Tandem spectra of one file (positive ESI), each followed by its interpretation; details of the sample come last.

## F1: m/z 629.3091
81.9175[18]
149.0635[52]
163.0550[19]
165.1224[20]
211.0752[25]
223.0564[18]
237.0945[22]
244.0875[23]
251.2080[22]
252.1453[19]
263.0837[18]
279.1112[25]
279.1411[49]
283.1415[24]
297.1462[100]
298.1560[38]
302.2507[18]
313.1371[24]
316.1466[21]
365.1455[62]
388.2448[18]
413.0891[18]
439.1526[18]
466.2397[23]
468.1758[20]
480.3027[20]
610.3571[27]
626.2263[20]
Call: Best ion formula, uncertain: C38H45O8+. This ion alone may not settle the call. Estimated probability 0.90. Elutes at 193 s.

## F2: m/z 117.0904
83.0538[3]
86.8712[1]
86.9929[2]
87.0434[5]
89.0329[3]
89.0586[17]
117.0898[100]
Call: Likely formula C6H12O2 ([M+H]+, ion C6H13O2+). Estimated probability 0.76. Elutes at 204 s.
Chance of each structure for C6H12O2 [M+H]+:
- ethyl butanoate, CCCC(=O)OCC (0.15)
- Ethyl isobutyrate, CCOC(=O)C(C)C (0.13)
- Butyl acetate, CCCCOC(C)=O (0.04)
- not listed (0.68)

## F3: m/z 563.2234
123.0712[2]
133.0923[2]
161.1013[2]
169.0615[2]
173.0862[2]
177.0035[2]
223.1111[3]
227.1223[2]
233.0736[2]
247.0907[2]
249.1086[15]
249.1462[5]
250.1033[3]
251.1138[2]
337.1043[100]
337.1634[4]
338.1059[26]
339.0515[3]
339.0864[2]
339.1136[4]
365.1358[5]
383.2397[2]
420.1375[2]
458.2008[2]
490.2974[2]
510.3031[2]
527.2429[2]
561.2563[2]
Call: Tentative formulas, best first: C27H35N2O11+ (87% of fragment height). Elutes at 220 s.

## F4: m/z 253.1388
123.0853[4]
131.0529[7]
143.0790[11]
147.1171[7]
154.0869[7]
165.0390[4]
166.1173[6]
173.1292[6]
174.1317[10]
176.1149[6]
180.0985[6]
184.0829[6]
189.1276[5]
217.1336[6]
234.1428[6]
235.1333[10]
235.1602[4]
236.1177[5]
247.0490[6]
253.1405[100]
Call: Best ion formula, uncertain: C12H22NaO4+. This ion alone may not settle the call. Elutes at 225 s.

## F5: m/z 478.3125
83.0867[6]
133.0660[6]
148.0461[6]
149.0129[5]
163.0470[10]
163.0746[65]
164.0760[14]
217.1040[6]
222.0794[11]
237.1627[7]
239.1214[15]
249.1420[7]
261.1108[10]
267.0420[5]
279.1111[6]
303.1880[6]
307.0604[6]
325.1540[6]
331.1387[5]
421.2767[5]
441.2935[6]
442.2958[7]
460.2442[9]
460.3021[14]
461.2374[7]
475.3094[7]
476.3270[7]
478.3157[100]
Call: Best ion formula, uncertain: C27H44NO6+. This scan alone may not settle the call. Estimated probability 0.82. Elutes at 236 s.
Chance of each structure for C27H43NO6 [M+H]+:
- Pingbeimine C, CC1CCC2N(C1)CC1C(C(O)CC3(O)C1CC1C3C(O)C(=O)C3CC(O)CCC31C)C2(C)O (0.10)
- not listed (0.90)

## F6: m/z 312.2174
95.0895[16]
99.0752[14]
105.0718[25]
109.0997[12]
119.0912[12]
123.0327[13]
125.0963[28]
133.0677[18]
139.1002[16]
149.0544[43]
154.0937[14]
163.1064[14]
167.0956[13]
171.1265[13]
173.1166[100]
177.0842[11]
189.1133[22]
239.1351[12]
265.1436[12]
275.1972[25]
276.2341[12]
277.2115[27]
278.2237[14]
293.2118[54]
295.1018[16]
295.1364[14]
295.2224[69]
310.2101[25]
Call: Best ion formula, uncertain: C17H30NO4+. The call may need more than this one scan. Some main peaks are unassigned, so the spectrum may be mixed. Elutes at 252 s.

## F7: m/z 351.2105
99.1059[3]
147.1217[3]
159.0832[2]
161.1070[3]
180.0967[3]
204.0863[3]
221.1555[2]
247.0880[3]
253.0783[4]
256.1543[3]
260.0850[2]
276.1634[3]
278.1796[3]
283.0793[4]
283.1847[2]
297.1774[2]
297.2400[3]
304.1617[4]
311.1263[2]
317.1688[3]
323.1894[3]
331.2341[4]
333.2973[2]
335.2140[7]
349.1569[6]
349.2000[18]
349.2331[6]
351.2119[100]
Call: Best ion formula, uncertain: C18H32NaO5+. This ion alone may not settle the call. Elutes at 268 s.

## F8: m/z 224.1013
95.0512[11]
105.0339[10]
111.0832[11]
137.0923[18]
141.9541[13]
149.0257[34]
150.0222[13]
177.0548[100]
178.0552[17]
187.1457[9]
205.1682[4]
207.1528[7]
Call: Best ion formula, uncertain: C12H15O4+. The selected precursor is its M+1 isotope peak. Elutes at 282 s.

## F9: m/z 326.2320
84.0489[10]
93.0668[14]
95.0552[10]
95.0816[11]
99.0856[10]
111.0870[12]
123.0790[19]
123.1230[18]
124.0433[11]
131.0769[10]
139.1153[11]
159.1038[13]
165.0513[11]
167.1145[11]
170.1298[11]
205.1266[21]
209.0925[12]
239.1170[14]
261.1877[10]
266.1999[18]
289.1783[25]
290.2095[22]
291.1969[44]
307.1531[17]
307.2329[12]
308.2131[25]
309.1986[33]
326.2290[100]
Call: Best ion formula, uncertain: C18H32NO4+. Elutes at 282 s.

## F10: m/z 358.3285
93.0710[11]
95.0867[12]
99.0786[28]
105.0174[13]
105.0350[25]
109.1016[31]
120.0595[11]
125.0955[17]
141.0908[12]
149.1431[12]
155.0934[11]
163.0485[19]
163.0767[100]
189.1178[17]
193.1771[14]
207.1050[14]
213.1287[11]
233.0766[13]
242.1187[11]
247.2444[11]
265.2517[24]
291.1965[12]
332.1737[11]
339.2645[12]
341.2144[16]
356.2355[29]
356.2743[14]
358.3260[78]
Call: Tentative formulas, best first: C21H44NO3+ (41% of fragment height). Low-mass fragments fit 109.1016 C8H13+, 105.0174 C3H5O4+, 95.0867 C7H11+. Elutes at 297 s.

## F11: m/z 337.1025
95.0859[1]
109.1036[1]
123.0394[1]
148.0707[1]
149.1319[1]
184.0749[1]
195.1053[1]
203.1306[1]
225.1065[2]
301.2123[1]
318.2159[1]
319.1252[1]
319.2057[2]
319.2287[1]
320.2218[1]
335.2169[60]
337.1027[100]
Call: Best ion formula, uncertain: C18H18NaO5+. This ion alone may not settle the call. Elutes at 306 s.

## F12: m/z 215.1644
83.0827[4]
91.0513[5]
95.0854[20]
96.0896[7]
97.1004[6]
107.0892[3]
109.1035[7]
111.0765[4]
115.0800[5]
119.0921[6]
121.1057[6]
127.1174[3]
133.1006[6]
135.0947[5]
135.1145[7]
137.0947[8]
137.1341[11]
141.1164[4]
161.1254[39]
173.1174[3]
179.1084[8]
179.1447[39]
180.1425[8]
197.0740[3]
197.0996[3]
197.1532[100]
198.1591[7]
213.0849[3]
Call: Likely formula C12H22O3 ([M+H]+, ion C12H23O3+). Estimated probability 0.81. Elutes at 309 s.

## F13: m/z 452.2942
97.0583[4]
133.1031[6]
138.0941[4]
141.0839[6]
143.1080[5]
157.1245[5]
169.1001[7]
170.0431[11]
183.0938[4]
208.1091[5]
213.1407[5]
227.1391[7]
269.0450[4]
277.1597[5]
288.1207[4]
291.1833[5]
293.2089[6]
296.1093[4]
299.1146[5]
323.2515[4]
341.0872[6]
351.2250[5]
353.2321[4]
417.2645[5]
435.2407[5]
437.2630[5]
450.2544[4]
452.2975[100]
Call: Best ion formula, uncertain: C23H43NNaO6+. This ion alone may not settle the call. Elutes at 337 s.

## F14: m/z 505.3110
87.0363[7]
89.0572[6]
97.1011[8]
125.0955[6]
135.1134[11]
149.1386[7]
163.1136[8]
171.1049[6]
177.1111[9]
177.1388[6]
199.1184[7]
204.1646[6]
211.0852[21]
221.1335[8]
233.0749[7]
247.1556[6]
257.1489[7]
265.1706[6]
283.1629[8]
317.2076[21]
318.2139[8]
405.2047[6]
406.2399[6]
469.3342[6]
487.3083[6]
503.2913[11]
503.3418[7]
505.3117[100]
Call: Precursor loses HCl to 469.3342. Low-mass fragments fit 149.1386 C5H17N4O+, 97.1011 C7H13+. Elutes at 382 s.

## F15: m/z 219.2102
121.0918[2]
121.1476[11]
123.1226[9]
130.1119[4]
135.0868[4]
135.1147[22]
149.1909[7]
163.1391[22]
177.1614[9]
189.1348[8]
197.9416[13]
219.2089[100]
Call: Best ion formula, uncertain: C16H27+. This scan alone may not settle the call. Elutes at 429 s.

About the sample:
Species: Homo sapiens
Acquired on: maXis
Preparation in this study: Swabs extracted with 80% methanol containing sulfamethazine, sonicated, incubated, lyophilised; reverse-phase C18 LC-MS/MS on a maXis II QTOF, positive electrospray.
Clinical group: deceased
Treatment: decomposition of donor body outdoors
Extract: 80% methanol
Material: skin swab
Method: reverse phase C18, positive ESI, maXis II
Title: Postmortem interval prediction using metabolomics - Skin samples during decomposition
